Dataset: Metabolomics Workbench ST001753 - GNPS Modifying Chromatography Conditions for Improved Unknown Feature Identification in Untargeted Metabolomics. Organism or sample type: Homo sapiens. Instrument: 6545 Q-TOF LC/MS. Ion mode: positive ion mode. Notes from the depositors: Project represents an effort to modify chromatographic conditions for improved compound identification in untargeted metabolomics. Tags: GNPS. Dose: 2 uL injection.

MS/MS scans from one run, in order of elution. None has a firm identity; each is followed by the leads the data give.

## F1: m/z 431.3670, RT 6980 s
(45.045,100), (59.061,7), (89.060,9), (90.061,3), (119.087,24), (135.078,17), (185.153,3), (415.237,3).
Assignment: Fragments with one fitting formula: 89.060 C4H9O2+, 59.061 C2H7N2+. Formula: undetermined. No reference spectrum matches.

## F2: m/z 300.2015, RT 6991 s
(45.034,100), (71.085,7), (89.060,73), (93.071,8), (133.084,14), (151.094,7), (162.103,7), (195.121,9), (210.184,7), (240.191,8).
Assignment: [M+NH4]+ of C12H26O7, probably Hexaethylene glycol, OCCOCCOCCOCCOCCOCCO. Confidence 0.88.
Chance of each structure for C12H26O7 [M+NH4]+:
0.88 Hexaethylene glycol, OCCOCCOCCOCCOCCOCCO
0.12 not listed
Assigned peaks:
45.034 C2H5O+
71.085 C5H11+
89.060 C4H9O2+
93.071 C7H9+
195.121 C8H19O5+

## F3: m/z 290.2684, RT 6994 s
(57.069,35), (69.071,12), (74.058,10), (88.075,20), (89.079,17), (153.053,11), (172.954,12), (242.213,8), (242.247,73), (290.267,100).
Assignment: Best ion formula, uncertain: C16H36NO3+. Confidence 0.84.
Chance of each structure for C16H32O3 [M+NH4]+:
0.07 hydroxyhexadecanoate, CCCCCCCCCCCCCCC(O)C(=O)O
0.04 butyl 12-hydroxydodecanoate, CCCCOC(=O)CCCCCCCCCCCO
0.89 not listed
Assigned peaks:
57.069 C4H9+
88.075 C4H10NO+
242.247 C15H32NO+ (loss of CH4O2)
290.267 C16H36NO3+ precursor
